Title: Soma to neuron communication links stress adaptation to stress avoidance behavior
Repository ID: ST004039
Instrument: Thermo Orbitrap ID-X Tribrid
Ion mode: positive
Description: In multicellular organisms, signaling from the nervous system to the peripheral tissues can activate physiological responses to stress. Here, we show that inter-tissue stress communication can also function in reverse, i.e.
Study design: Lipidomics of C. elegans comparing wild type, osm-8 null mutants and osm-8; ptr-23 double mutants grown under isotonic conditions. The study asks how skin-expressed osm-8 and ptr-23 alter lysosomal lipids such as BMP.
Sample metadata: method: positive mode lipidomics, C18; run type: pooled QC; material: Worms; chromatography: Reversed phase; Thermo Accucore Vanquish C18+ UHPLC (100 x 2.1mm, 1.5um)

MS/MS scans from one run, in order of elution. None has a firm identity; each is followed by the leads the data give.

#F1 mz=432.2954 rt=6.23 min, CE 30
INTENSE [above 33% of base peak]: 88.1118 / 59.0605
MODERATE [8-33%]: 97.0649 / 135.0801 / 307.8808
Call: Tentative composition C22H42NO7+. A better scan would help confirm this. (p = 0.71) The spectrum may be mixed.
Peak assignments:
- 88.1118 = C5H14N+
- 97.0649 = C6H9O+
- 135.0801 = C9H11O+

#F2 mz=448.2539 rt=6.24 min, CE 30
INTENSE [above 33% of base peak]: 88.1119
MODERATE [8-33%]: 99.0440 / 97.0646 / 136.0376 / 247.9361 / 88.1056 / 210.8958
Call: By mass alone: 99.0440 C5H7O2+, 97.0646 C6H9O+, 88.1119 C5H14N+. No confident formula. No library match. The spectrum may be mixed.

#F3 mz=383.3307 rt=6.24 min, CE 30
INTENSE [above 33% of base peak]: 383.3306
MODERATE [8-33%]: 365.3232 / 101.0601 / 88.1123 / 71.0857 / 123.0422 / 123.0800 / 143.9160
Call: Composition C27H43O+; not identified further. A better scan would help confirm this. The spectrum may be mixed.

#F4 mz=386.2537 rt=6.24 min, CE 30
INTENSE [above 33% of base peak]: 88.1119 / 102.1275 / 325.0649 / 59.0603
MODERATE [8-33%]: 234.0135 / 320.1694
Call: Composition C20H36NO6+; not identified further. A better scan would help confirm this. (p = 0.95) The spectrum may be mixed.

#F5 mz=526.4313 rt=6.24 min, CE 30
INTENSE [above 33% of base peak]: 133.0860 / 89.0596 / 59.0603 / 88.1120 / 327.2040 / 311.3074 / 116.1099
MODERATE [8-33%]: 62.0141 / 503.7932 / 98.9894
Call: Composition C27H60NO8+; not identified further. A better scan would help confirm this. (p = 0.92) The spectrum may be mixed.

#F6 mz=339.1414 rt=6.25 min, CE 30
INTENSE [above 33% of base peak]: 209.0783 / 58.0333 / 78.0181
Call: Tentative composition C15H24NaO7+. This ion alone may not settle the call. The spectrum may be mixed.

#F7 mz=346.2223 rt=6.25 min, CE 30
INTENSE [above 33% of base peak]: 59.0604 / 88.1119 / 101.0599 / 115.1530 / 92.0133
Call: Tentative composition C17H32NO6+. A better scan would help confirm this. (p = 0.88).
Peak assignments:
- 88.1119 = C5H14N+
- 101.0599 = C5H9O2+

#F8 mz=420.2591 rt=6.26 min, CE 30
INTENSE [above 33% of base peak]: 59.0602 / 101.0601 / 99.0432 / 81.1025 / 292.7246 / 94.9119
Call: Tentative composition C20H38NO8+. A better scan would help confirm this. The spectrum may be mixed.

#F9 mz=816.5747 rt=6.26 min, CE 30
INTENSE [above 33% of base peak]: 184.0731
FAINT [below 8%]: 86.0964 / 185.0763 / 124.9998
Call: Tentative composition C44H83NO10P+. Likely class: Glycerophospholipids. (p = 0.81).
Peak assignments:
- 86.0964 = C5H12N+
- 184.0731 = C5H15NO4P+

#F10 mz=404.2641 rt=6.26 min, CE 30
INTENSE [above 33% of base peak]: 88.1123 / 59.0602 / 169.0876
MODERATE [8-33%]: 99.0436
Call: Tentative composition C20H38NO7+. A better scan would help confirm this. (p = 0.87).
Peak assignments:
- 88.1123 = C5H14N+
- 99.0436 = C5H7O2+
- 169.0876 = C12H11N+•

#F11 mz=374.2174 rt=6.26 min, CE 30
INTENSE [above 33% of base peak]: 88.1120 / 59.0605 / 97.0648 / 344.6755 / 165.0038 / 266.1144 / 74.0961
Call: Tentative composition C18H32NO7+. A better scan would help confirm this. The spectrum may be mixed.

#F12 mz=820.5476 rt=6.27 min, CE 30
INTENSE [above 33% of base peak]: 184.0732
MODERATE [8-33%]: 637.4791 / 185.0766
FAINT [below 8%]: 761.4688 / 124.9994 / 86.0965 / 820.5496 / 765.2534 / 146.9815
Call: Likely the lipid PC 38:7;O (C46H78NO9P, [M+H]+). (p = 0.87).
Peak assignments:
- 184.0732 = C5H15NO4P+
- 637.4791 = C34H70O8P+
- 820.5496 = C46H79NO9P+ (precursor)

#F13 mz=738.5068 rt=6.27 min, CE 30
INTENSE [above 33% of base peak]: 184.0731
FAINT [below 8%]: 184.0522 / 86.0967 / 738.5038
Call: Tentative composition C41H73NO8P+. Likely class: Glycerophospholipids. (p = 0.73).
Peak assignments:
- 184.0731 = C5H15NO4P+
- 738.5038 = C41H73NO8P+ (precursor)

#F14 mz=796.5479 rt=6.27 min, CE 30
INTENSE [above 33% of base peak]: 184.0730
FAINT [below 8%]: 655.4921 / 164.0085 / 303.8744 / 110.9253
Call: Likely formula C44H78NO9P ([M+H]+, ion C44H79NO9P+). Likely class: Glycerophospholipids. (p = 0.72).
Peak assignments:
- 184.0730 = C5H15NO4P+
- 655.4921 = C41H67O6+

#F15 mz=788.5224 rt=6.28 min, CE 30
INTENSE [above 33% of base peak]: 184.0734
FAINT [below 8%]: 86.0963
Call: Tentative composition C45H75NO8P+.
Peak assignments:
- 184.0734 = C5H15NO4P+

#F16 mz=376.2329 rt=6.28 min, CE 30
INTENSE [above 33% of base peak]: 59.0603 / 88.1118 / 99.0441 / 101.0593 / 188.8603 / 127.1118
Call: Tentative composition C18H34NO7+. A better scan would help confirm this. (p = 0.88).
Peak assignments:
- 88.1118 = C5H14N+
- 99.0441 = C5H7O2+
- 101.0593 = C5H9O2+
- 127.1118 = C8H15O+

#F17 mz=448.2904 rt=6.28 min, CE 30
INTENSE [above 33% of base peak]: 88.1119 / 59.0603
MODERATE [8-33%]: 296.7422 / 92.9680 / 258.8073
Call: By mass alone: 88.1119 C5H14N+, 59.0603 C2H7N2+. No confident formula. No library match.

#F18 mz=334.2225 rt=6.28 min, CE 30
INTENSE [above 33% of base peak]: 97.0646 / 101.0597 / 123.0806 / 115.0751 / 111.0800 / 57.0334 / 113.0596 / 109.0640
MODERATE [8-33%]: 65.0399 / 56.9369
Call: Likely formula C16H28O6 ([M+NH4]+, ion C16H32NO6+). (p = 0.73) The spectrum may be mixed.
Peak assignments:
- 57.0334 = C3H5O+
- 97.0646 = C6H9O+
- 101.0597 = C5H9O2+
- 109.0640 = C7H9O+
- 111.0800 = C7H11O+
- 113.0596 = C6H9O2+
- 115.0751 = C6H11O2+
- 123.0806 = C8H11O+

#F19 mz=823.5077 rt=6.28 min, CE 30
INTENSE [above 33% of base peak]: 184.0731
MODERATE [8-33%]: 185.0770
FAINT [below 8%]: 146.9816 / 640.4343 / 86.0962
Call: Composition C46H74NNaO8P+; not identified further. Likely class: Glycerophospholipids. The selected precursor is its M+1 isotope peak. (p = 0.96) The spectrum may be mixed.

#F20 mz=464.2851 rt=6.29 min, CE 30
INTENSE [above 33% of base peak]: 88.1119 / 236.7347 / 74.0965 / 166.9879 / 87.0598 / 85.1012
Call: Tentative composition C22H42NO9+. This ion alone may not settle the call. Much of the strong signal is not assigned to this ion. The spectrum may be mixed.

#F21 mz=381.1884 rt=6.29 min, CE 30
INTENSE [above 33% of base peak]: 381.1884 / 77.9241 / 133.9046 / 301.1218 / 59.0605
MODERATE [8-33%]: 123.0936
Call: Tentative composition C18H30NaO7+. This ion alone may not settle the call. Much of the strong signal is not assigned to this ion. The spectrum may be mixed.

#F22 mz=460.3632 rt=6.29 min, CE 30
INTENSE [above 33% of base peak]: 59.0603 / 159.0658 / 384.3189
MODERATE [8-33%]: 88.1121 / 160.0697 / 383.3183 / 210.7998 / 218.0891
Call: Composition C25H50NO6+; not identified further. A better scan would help confirm this. Much of the strong signal is not assigned to this ion.
